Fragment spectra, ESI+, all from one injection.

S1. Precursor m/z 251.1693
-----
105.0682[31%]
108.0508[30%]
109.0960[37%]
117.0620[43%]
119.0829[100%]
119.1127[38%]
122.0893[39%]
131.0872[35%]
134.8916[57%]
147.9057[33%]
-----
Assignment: No annotation. Observed at 760 s.

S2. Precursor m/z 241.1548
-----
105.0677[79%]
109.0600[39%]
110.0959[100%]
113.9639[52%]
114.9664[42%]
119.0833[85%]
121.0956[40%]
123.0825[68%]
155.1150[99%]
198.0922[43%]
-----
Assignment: Tentative composition C12H21N2O3+. This scan alone may not settle the call. Much of the strong signal is not assigned to this ion. Observed at 782 s.

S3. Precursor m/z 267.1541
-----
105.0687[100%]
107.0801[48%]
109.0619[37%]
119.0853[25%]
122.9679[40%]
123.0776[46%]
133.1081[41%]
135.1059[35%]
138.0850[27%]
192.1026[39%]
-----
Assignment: Fragments with one fitting formula: 119.0853 C9H11+. Observed at 833 s.

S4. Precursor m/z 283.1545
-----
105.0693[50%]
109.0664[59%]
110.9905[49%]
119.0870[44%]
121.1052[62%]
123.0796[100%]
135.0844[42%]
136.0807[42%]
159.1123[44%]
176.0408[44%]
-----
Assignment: Ion C15H23O5+, likely [M+H]+ of C15H22O5; structure open. Much of the strong signal is not assigned to this ion. Observed at 828 s.

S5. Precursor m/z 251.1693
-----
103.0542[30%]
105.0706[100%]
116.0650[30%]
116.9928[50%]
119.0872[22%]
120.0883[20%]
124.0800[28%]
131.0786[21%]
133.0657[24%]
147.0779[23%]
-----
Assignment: Unassigned. Observed at 767 s.

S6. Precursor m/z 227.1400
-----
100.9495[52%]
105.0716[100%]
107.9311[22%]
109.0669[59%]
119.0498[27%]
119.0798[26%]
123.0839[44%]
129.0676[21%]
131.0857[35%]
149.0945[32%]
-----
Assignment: Fragments with one fitting formula: 131.0857 C10H11+. Observed at 803 s.

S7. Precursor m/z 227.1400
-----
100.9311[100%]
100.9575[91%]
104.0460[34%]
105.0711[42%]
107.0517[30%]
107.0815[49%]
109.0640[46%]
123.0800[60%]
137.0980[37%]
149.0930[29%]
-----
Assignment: Mass differences fit C6H6 to 149.0930. Fragments with one fitting formula: 107.0815 C3H11N2O2+. Observed at 812 s.

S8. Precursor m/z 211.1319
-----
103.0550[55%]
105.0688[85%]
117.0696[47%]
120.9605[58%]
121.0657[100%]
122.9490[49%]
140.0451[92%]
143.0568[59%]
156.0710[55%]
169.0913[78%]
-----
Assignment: Fragments with one fitting formula: 140.0451 C5H6N3O2+, 121.0657 C8H9O+. Observed at 795 s.

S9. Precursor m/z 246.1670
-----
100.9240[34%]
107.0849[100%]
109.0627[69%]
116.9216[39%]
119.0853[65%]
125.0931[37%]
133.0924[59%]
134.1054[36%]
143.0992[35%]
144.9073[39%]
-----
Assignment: No confident match or formula. Observed at 775 s.

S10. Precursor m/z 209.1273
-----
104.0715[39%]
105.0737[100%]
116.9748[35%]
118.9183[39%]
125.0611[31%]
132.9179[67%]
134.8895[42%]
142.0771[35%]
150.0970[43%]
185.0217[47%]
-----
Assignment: Fragments with one fitting formula: 104.0715 C4H10NO2+. Observed at 832 s.

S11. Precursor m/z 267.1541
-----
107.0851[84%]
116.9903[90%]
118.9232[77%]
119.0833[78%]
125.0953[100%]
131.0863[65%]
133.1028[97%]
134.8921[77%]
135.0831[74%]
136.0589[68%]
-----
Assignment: Fragments with one fitting formula: 131.0863 C10H11+, 107.0851 C8H11+. Observed at 772 s.

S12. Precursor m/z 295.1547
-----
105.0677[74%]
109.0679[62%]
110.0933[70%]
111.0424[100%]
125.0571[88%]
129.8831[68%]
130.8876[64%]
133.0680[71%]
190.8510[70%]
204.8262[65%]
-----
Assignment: Tentative composition C16H23O5+. Much of the strong signal is not assigned to this ion. Observed at 774 s.

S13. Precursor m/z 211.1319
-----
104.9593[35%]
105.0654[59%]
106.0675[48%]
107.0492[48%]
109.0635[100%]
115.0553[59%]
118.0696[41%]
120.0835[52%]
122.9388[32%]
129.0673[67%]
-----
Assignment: Unassigned. Observed at 826 s.

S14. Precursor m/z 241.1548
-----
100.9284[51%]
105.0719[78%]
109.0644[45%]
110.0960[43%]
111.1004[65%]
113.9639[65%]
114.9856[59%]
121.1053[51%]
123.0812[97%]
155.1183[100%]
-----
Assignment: Tentative composition C12H21N2O3+. Much of the strong signal is not assigned to this ion. Observed at 836 s.

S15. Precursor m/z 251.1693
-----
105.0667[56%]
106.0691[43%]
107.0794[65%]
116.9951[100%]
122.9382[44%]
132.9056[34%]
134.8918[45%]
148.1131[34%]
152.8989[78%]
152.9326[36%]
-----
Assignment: Unknown. Observed at 821 s.

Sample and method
Listed for the study as a whole: rat, mouse
MS platform: 6530 QTOF/MS
Preparation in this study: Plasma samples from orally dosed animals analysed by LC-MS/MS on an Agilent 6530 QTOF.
Run details: material: plasma; time: 2 h
Project: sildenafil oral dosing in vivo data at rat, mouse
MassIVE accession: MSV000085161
